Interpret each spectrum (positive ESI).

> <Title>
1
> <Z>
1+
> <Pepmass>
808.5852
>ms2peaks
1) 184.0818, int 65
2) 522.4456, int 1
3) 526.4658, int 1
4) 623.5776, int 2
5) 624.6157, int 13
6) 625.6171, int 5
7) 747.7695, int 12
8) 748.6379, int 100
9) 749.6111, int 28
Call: Tentative composition C46H83NO8P+. This scan alone may not settle the call. Some main peaks are unassigned, so the spectrum may be mixed. Eluted at 19.2 min.

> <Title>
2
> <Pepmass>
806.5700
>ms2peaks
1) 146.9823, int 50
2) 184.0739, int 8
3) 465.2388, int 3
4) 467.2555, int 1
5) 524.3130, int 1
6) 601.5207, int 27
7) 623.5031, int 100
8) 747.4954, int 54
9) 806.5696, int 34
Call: Probably PC 36:3, C44H82NO8P, as [M+Na]+. Estimated probability 0.84. Eluted at 19.3 min.
Assigned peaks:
- m/z 806.5696 C44H82NNaO8P+ (precursor)
- m/z 747.4954 C41H73NaO8P+ loss of C3H9N
- m/z 146.9823 C2H5NaO4P+

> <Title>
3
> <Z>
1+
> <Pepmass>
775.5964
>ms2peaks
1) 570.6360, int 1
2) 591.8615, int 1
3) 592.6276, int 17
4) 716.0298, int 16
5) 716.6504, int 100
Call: Tentative composition C42H84N2O8P+. This scan alone may not settle the call. Some main peaks are unassigned, so the spectrum may be mixed. Eluted at 19.4 min.

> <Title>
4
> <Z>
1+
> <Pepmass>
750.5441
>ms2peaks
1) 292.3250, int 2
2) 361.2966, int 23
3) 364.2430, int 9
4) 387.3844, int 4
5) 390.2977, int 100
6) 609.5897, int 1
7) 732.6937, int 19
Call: Tentative composition C43H77NO7P+. Eluted at 20.4 min.

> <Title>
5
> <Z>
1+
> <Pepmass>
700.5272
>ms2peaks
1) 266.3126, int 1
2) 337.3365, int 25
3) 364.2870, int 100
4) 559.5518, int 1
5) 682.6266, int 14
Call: Composition C39H75NO7P+; not identified further. Class: Glycerophospholipids. This scan alone may not settle the call. Estimated probability 0.97. Eluted at 20.5 min.
Assigned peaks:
- m/z 364.2870 C22H38NO3+

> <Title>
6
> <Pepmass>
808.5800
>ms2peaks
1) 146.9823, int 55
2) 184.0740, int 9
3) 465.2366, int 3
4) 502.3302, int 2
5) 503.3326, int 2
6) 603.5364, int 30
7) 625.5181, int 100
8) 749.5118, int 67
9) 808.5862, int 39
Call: Tentative composition C44H84NNaO8P+. Estimated probability 0.64. Eluted at 21.0 min.
Assigned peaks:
- m/z 808.5862 C44H84NNaO8P+ (precursor)
- m/z 749.5118 C41H75NaO8P+ loss of C3H9N
- m/z 146.9823 C2H5NaO4P+

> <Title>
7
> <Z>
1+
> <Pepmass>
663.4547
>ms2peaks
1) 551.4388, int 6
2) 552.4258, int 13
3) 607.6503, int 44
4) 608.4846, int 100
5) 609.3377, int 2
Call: Composition C42H64O4P+; not identified further. This scan alone may not settle the call. Eluted at 21.1 min.

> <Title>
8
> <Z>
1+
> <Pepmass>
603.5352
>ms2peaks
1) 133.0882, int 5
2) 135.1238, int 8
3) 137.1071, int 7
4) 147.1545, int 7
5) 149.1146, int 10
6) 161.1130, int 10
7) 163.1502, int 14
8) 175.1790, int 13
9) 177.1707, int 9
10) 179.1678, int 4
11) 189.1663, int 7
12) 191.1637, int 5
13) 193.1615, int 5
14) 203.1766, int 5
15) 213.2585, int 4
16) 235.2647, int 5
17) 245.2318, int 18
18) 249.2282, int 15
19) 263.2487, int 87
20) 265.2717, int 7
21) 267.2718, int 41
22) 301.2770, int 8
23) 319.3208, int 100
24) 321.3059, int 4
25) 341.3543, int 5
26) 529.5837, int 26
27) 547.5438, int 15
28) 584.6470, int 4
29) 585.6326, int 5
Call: Tentative composition C39H71O4+. Eluted at 21.2 min.

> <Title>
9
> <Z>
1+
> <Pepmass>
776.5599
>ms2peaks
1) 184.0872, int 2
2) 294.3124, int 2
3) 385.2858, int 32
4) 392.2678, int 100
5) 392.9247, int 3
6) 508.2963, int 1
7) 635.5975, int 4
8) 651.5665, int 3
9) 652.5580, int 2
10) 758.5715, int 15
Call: Tentative composition C45H79NO7P+. This scan alone may not settle the call. Estimated probability 0.78. Eluted at 21.5 min.
Assigned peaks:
- m/z 385.2858 C22H42O3P+

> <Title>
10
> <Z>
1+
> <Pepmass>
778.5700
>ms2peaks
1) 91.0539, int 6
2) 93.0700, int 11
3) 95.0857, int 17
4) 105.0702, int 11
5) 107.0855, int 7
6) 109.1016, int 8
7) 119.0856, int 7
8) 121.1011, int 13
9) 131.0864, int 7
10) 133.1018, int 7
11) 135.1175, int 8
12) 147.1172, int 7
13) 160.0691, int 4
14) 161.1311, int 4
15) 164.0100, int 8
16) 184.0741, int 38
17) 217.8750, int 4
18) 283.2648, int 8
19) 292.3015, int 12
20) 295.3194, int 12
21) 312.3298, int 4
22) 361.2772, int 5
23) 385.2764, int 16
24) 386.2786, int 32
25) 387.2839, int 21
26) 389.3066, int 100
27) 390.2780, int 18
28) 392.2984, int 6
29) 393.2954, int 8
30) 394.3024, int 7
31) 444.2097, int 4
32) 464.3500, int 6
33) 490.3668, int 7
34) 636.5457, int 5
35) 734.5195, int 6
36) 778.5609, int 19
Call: Small ions: 147.1172 C11H15+, 135.1175 C10H15+, 133.1018 C10H13+, 131.0864 C10H11+, 121.1011 C9H13+, 119.0856 C9H11+, 109.1016 C8H13+, 107.0855 C8H11+, 105.0702 C8H9+, 95.0857 C7H11+, 93.0700 C7H9+, 91.0539 C7H7+. No confident formula. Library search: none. Eluted at 21.6 min.

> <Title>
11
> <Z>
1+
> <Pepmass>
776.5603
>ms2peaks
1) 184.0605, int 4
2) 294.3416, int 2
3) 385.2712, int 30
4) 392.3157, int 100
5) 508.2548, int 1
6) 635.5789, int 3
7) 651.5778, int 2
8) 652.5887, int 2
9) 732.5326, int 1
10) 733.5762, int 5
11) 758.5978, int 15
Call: Tentative composition C45H79NO7P+. Class: Glycerophospholipids. Estimated probability 0.82. Eluted at 21.6 min.
Assigned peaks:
- m/z 392.3157 C24H42NO3+
- m/z 385.2712 C18H42O6P+
- m/z 184.0605 C8H10NO4+

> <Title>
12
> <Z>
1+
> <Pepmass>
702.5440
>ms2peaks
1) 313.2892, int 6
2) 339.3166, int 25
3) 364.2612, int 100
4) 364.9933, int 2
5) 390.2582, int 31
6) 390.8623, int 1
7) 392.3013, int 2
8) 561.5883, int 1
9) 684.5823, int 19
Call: Tentative composition C39H77NO7P+. Estimated probability 0.79. Eluted at 21.7 min.
Assigned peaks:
- m/z 364.2612 C18H39NO4P+
- m/z 313.2892 C23H37+

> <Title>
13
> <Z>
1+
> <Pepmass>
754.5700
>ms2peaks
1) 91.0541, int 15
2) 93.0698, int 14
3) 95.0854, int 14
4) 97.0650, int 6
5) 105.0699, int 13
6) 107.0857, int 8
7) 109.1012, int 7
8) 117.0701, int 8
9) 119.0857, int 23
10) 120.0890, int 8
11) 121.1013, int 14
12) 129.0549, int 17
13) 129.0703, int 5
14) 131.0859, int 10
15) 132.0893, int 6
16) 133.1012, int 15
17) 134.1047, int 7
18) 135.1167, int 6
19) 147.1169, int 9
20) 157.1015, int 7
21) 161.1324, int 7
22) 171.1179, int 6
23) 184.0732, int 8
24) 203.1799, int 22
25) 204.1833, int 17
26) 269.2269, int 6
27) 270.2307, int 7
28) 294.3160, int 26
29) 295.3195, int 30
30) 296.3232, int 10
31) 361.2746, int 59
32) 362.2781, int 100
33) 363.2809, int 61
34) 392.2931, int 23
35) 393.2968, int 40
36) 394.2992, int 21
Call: Small ions: 171.1179 C13H15+, 161.1324 C12H17+, 157.1015 C12H13+, 147.1169 C11H15+, 135.1167 C10H15+, 133.1012 C10H13+, 131.0859 C10H11+, 129.0703 C10H9+, 129.0549 C6H9O3+, 121.1013 C9H13+, 119.0857 C9H11+, 117.0701 C9H9+, 109.1012 C8H13+, 107.0857 C8H11+, 105.0699 C8H9+, 97.0650 C6H9O+, 95.0854 C7H11+, 93.0698 C7H9+, 91.0541 C7H7+. No confident formula. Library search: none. Eluted at 21.9 min.

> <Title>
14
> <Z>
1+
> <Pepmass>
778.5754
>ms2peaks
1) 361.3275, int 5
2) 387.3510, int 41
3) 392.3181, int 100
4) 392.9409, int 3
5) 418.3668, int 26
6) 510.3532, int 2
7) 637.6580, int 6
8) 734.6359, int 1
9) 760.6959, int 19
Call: Tentative composition C45H81NO7P+. This scan alone may not settle the call. Estimated probability 0.79. Eluted at 21.9 min.
Assigned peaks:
- m/z 392.3181 C24H42NO3+
- m/z 387.3510 C26H45NO+•

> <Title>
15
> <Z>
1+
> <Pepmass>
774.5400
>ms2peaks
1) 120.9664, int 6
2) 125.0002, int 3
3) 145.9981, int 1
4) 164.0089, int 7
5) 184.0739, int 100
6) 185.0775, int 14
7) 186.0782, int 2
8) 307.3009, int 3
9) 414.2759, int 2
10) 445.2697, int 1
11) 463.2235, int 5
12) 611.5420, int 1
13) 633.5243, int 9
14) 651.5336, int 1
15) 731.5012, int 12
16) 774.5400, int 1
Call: Tentative composition C45H77NO7P+. This scan alone may not settle the call. Estimated probability 0.62. Eluted at 21.9 min.
Assigned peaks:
- m/z 774.5400 C45H77NO7P+ (precursor)
- m/z 731.5012 C43H72O7P+ loss of C2H5N
- m/z 463.2235 C25H36O6P+
- m/z 184.0739 C5H15NO4P+

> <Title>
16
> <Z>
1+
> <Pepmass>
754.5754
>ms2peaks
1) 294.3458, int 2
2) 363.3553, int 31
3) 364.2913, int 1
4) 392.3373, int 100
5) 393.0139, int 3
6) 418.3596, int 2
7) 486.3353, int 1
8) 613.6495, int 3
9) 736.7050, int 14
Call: Composition C43H81NO7P+; not identified further. This scan alone may not settle the call. Eluted at 22.4 min.

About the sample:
Acquired on: LTQ Velos ETD
Method: LC-MS/MS lipidomics, positive mode
Run type: pooled QC
Project: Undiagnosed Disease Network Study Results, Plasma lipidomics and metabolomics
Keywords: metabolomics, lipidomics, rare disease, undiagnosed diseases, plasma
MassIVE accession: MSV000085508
